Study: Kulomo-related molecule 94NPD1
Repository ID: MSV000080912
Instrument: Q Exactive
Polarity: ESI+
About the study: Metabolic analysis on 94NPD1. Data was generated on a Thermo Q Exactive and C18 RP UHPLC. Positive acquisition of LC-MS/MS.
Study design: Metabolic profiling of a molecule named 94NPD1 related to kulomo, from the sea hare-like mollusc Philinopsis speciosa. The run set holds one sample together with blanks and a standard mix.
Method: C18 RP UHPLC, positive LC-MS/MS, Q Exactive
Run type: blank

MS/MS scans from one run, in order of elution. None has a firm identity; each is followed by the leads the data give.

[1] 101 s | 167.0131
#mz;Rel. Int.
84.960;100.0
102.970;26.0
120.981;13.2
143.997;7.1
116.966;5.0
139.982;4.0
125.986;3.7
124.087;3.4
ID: Likely inorganic or metal-containing ion. Confidence 0.80.

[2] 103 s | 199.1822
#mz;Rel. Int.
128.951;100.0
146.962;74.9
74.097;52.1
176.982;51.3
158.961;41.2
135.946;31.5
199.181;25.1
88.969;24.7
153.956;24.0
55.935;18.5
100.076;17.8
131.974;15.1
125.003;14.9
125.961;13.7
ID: Likely formula C11H22N2O ([M+H]+, ion C11H23N2O+). Much of the strong signal is not assigned to this ion.

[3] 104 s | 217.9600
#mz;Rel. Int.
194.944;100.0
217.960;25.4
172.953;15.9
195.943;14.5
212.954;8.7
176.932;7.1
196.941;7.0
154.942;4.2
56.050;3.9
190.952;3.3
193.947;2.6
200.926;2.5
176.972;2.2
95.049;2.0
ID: Likely inorganic or metal-containing ion. Confidence 0.80.

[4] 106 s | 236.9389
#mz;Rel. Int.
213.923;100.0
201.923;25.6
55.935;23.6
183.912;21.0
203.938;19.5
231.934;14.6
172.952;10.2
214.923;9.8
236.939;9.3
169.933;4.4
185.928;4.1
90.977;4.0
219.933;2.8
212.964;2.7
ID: Likely inorganic or metal-containing ion. Confidence 0.80.

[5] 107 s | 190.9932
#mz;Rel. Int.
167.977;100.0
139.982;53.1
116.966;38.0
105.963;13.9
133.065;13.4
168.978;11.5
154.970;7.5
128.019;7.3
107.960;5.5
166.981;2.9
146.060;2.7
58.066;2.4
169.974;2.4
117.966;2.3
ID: Likely inorganic or metal-containing ion. Confidence 0.80.

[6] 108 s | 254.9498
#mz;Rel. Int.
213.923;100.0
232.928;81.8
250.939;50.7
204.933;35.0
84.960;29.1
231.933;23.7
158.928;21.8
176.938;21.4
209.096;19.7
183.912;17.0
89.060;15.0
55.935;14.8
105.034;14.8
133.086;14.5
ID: Likely inorganic or metal-containing ion. Confidence 0.80.

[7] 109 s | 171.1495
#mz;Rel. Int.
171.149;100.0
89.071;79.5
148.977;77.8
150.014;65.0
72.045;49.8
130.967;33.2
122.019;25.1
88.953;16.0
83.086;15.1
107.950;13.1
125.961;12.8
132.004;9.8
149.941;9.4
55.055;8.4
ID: Tentative composition C9H19N2O+. This scan alone may not settle the call.

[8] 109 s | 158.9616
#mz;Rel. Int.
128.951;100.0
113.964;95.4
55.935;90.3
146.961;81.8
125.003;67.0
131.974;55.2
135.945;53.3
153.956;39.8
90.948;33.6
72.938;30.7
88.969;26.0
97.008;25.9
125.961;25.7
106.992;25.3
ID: Likely inorganic or metal-containing ion. Confidence 0.80.

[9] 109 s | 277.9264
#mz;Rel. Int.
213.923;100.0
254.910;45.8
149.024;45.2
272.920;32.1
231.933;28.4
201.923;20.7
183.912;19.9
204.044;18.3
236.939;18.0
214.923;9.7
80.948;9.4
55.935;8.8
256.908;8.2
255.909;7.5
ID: Likely inorganic or metal-containing ion. Confidence 0.80.

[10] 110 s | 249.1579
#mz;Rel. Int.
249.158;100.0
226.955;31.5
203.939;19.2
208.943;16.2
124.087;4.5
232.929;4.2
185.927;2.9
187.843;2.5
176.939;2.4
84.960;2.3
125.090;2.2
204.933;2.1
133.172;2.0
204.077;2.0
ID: Likely inorganic or metal-containing ion. Confidence 0.80.

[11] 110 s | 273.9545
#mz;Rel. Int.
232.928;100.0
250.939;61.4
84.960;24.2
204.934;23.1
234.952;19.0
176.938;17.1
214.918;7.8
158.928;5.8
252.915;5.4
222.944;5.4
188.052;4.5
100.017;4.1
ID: Likely inorganic or metal-containing ion. Confidence 0.80.

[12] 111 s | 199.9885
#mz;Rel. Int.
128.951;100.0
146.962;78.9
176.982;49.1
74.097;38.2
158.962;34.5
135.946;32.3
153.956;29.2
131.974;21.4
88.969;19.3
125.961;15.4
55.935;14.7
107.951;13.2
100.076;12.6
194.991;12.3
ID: Likely inorganic or metal-containing ion. Confidence 0.80.

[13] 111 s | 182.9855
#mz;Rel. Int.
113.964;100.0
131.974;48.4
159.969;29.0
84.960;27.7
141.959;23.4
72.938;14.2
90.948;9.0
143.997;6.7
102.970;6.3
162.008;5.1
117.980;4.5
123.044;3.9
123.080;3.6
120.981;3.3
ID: Likely inorganic or metal-containing ion. Confidence 0.80.

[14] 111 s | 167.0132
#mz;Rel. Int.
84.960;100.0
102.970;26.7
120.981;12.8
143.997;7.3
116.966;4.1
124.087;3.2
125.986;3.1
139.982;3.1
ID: Likely inorganic or metal-containing ion. Confidence 0.80.

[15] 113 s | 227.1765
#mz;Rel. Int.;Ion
100.112;100.0;C6H14N+
227.176;44.8;C12H23N2O2+ (precursor)
209.166;25.7;C12H21N2O+ (H2O lost)
163.941;17.7;
181.951;13.4;
90.977;10.7;
203.938;8.6;
208.944;7.6;
83.086;7.3;C6H11+
186.956;6.9;
84.960;6.3;
146.962;5.7;
128.951;5.2;
55.055;5.2;C4H7+
ID: Tentative composition C12H23N2O2+. Confidence 0.80.
Structure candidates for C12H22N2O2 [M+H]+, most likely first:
  1,8-diazacyclotetradecane-2,7-dione, O=C1CCCCC(=O)NCCCCCCN1 0.35
  3-(2-methylbutyl)-6-propan-2-ylpiperazine-2,5-dione, CCC(C)CC1NC(=O)C(C(C)C)NC1=O 0.04
  other 0.61

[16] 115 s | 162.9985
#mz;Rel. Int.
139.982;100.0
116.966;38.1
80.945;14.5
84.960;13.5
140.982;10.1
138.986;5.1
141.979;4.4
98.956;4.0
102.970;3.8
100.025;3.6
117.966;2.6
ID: Likely inorganic or metal-containing ion. Confidence 0.80.

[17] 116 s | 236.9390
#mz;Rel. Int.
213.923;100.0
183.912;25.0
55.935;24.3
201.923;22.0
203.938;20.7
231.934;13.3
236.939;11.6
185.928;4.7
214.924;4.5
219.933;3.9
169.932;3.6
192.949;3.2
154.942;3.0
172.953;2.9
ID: Likely inorganic or metal-containing ion. Confidence 0.80.

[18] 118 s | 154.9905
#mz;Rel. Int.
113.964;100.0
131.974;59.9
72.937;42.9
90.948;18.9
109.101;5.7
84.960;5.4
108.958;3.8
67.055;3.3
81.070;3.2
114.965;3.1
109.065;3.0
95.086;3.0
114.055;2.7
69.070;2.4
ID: Likely inorganic or metal-containing ion. Confidence 0.80.

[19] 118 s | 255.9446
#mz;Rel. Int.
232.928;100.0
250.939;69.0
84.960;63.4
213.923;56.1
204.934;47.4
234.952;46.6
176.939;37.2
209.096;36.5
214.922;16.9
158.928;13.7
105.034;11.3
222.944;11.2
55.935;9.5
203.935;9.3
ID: Likely inorganic or metal-containing ion. Confidence 0.80.

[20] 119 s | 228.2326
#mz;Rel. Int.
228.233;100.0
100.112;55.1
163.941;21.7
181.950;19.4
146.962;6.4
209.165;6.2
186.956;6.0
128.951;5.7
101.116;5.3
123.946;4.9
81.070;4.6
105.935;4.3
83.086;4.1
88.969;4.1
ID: Tentative composition C14H30NO+. The call may need more than this one scan.

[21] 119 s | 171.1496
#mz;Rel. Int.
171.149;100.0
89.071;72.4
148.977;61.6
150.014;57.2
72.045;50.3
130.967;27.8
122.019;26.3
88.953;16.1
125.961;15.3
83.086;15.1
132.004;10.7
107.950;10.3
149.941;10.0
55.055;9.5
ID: [M+H]+ of C9H18N2O; a weak lead is 3-Cyclohexyl-1,1-dimethylurea, CN(C)C(=O)NC1CCCCC1 or something close to it.

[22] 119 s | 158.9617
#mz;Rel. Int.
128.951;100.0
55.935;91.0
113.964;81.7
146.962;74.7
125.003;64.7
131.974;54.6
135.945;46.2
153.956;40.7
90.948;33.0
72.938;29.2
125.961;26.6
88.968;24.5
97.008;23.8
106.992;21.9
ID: Likely inorganic or metal-containing ion. Confidence 0.80.

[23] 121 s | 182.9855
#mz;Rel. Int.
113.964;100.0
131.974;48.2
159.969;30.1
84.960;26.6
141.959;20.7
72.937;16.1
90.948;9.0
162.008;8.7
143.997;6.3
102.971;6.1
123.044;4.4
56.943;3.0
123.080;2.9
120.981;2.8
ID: Likely inorganic or metal-containing ion. Confidence 0.80.

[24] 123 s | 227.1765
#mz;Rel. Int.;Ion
100.112;100.0;C6H14N+
227.176;39.2;C12H23N2O2+ (precursor)
209.166;26.4;C12H21N2O+ (H2O lost)
163.940;23.9;
181.951;18.6;
90.977;11.8;
163.003;9.6;
203.938;8.4;
84.960;8.0;
128.951;7.8;
146.962;5.5;
83.086;4.2;C6H11+
101.115;4.0;
208.944;4.0;
ID: Tentative composition C12H23N2O2+. Confidence 0.80.
Structure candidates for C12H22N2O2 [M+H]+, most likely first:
  1,8-diazacyclotetradecane-2,7-dione, O=C1CCCCC(=O)NCCCCCCN1 0.35
  3-(2-methylbutyl)-6-propan-2-ylpiperazine-2,5-dione, CCC(C)CC1NC(=O)C(C(C)C)NC1=O 0.04
  other 0.61

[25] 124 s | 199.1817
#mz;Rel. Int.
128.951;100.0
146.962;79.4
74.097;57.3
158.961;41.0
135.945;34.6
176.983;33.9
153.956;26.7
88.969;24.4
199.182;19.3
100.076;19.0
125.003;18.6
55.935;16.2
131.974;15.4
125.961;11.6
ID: Likely formula C11H22N2O ([M+H]+, ion C11H23N2O+). Much of the strong signal is not assigned to this ion.

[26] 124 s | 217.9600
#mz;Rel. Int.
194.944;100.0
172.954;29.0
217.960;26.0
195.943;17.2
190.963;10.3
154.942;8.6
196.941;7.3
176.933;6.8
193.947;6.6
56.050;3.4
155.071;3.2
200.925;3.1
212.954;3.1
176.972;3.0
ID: Likely inorganic or metal-containing ion. Confidence 0.80.

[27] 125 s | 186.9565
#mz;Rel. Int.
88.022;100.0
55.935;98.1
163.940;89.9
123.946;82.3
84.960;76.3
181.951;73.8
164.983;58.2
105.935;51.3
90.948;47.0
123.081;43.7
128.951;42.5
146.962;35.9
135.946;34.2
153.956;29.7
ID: Likely inorganic or metal-containing ion. Confidence 0.80.

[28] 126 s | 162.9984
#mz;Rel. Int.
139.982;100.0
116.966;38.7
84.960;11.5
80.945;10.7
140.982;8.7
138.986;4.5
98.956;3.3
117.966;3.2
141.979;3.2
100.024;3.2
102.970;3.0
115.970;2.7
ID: Likely inorganic or metal-containing ion. Confidence 0.80.

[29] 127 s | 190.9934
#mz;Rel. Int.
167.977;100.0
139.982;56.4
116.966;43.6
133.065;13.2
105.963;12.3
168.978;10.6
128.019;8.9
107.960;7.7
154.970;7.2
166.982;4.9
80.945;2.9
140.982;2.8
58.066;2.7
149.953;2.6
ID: Likely inorganic or metal-containing ion. Confidence 0.80.
